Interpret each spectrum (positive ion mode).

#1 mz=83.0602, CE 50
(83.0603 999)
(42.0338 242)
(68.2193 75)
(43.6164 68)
Composition C4H7N2+; not identified further. A better scan would help confirm this. (p = 0.98). RT 901 s.
Peaks:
- 42.0338 C2H4N+ (loss of C2H3N)
- 83.0603 C4H7N2+ precursor

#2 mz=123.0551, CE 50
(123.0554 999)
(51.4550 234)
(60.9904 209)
Tentative composition C6H7N2O+. A better scan would help confirm this. The spectrum may be mixed. RT 874 s.

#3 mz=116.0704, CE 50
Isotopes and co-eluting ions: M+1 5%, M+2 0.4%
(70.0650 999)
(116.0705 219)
Composition C5H10NO2+; not identified further. Another ion of the same compound would help confirm this. (p = 0.98). RT 891 s.
Peaks:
- 70.0650 C4H8N+ (loss of CH2O2)
- 116.0705 C5H10NO2+ precursor

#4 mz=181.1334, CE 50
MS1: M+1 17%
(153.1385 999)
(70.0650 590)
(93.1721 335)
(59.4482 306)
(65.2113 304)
Composition C10H17N2O+; not identified further. (p = 0.99). RT 902 s.
Peaks:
- 70.0650 C4H8N+
- 153.1385 C9H17N2+ (loss of CO)

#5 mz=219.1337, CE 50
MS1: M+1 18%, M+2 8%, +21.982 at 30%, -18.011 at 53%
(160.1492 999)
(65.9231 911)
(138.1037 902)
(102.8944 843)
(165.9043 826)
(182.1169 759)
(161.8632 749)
Composition C9H19N2O4+; not identified further. A better scan would help confirm this. Some main peaks are unassigned, so the spectrum may be mixed. RT 903 s.

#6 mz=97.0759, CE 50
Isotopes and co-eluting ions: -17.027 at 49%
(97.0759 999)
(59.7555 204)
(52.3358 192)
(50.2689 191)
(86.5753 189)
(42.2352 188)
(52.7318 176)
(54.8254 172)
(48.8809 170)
Composition C5H9N2+; not identified further. Another ion of the same compound would help confirm this. RT 878 s.

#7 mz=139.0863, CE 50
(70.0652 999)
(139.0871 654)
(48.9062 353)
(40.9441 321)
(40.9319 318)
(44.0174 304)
Likely formula C7H10N2O ([M+H]+, ion C7H11N2O+). The spectrum may be mixed. RT 876 s.

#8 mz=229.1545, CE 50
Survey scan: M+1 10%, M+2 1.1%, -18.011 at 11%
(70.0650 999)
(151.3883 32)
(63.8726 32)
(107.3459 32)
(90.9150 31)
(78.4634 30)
Tentative composition C11H21N2O3+. (p = 0.85). RT 903 s.
Peaks:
- 70.0650 C4H8N+

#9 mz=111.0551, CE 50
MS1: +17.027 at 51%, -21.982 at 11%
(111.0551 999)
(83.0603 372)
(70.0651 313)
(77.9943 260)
Composition C5H7N2O+; not identified further. RT 874 s.

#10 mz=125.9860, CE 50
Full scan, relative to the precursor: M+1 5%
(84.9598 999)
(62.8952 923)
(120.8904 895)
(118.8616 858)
Reads as inorganic or metal-containing ion. (p = 0.65). RT 878 s.

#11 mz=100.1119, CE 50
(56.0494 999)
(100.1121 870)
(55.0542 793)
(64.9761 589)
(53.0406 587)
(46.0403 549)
Likely formula C6H13N ([M+H]+, ion C6H14N+). (p = 0.83) The spectrum may be mixed. RT 868 s.
Candidates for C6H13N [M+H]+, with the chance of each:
- 26% 4-Methylpiperidine, CC1CCNCC1
- 8% 2-ethyl-3-methylcyclopropan-1-amine, CCC1C(C)C1N
- 5% 1,2,3-trimethylcyclopropan-1-amine, CC1C(C)C1(C)N
- 61% other
Peaks:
- 55.0542 C4H7+ (loss of C2H7N)
- 56.0494 C3H6N+ (loss of C3H8)
- 100.1121 C6H14N+ precursor

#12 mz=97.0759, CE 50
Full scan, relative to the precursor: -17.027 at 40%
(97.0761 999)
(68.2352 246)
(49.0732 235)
Tentative composition C5H9N2+. Another ion of the same compound would help confirm this. RT 902 s.

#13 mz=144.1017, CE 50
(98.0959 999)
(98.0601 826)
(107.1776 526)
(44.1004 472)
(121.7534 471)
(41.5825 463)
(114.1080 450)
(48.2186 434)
Composition C7H14NO2+; not identified further. Some main peaks are unassigned, so the spectrum may be mixed. The spectrum may be mixed. RT 903 s.

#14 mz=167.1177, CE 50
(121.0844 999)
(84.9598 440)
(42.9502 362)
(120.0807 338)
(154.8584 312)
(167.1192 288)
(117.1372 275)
Tentative composition C9H15N2O+. A better scan would help confirm this. Some main peaks are unassigned, so the spectrum may be mixed. The spectrum may be mixed. RT 901 s.

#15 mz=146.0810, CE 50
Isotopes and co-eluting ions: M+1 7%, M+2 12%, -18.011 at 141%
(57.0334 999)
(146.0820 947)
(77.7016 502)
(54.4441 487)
Composition C6H12NO3+; not identified further. A better scan would help confirm this. (p = 0.91). RT 874 s.
Peaks:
- 57.0334 C3H5O+ (loss of C3H7NO2)
- 146.0820 C6H12NO3+ precursor

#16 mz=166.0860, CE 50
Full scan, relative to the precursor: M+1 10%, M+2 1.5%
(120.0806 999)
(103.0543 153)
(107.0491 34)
Best structure, with high confidence: Phenylalanine, NC(Cc1ccccc1)C(=O)O (C9H11NO2, [M+H]+). (p = 0.95). RT 900 s.
Candidates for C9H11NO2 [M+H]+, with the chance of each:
- 95% Phenylalanine, NC(Cc1ccccc1)C(=O)O
- 5% other
Peaks:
- 103.0543 C8H7+ (loss of CH5NO2)
- 120.0806 C8H10N+ phenylalanine immonium

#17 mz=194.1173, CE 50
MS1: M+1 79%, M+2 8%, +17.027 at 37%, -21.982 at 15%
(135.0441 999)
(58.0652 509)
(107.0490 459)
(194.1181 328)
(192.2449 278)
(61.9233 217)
Precursor loses C3H9N to 135.0441. RT 886 s.

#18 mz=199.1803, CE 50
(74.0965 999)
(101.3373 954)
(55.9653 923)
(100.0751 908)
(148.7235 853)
Likely formula C11H22N2O ([M+H]+, ion C11H23N2O+). Some main peaks are unassigned, so the spectrum may be mixed. The spectrum may be mixed. RT 902 s.

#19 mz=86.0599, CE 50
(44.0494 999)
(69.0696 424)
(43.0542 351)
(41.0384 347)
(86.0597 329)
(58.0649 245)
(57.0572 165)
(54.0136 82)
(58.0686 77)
Likely formula C4H7NO ([M+H]+, ion C4H8NO+). (p = 0.89) The spectrum may be mixed. RT 891 s.
Candidates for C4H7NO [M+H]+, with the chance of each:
- 10% pyrrolidin-3-one, O=C1CCNC1
- 3% 2-methylazetidin-3-one, CC1NCC1=O
- 87% other
Peaks:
- 41.0384 C3H5+ (loss of CH3NO)
- 43.0542 C3H7+ (loss of HNCO)
- 44.0494 C2H6N+ (loss of C2H2O)
- 58.0649 C3H8N+ (loss of CO)
- 86.0597 C4H8NO+ precursor

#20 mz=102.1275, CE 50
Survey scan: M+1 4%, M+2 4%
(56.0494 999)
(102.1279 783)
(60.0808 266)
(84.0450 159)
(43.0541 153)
Likely formula C6H15N ([M+H]+, ion C6H16N+). RT 875 s.

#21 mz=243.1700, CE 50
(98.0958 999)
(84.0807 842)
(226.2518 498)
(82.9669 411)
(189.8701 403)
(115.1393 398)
Composition C12H23N2O3+; not identified further. A better scan would help confirm this. (p = 0.94) The spectrum may be mixed. RT 872 s.
Peaks:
- 84.0807 C5H10N+
- 98.0958 C6H12N+

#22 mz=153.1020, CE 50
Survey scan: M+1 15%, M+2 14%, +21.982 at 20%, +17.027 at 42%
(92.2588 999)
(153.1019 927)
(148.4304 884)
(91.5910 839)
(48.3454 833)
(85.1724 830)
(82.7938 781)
Tentative composition C8H13N2O+. Possibly formed in the source. Some main peaks are unassigned, so the spectrum may be mixed. RT 876 s.

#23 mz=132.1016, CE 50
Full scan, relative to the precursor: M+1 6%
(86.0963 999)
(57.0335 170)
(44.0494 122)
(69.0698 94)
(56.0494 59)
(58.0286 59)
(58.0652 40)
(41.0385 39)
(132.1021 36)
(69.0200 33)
[M+H]+ of C6H13NO2; probably Leucine, CC(C)CC(N)C(=O)O or a near isomer. (p = 0.83). RT 876 s.
Candidates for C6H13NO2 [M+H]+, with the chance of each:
- 83% Leucine, CC(C)CC(N)C(=O)O
- 17% other
Peaks:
- 44.0494 C2H6N+ (loss of C4H8O2)
- 56.0494 C3H6N+ (loss of C3H8O2)
- 57.0335 C3H5O+ (loss of C3H9NO)
- 58.0286 C2H4NO+ (loss of C4H10O)
- 69.0698 C5H9+ (loss of CH5NO2)
- 86.0963 C5H12N+ (loss of CH2O2)
- 132.1021 C6H14NO2+ precursor

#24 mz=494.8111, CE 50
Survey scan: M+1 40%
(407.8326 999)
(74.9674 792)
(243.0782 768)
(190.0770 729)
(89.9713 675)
Reads as inorganic or metal-containing ion. (p = 0.65). RT 892 s.

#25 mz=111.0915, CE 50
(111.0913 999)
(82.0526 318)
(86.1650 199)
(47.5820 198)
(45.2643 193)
Tentative composition C6H11N2+. Another ion of the same compound would help confirm this. The spectrum may be mixed. RT 872 s.

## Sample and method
MS platform: Thermo Orbitrap Exploris 240
Run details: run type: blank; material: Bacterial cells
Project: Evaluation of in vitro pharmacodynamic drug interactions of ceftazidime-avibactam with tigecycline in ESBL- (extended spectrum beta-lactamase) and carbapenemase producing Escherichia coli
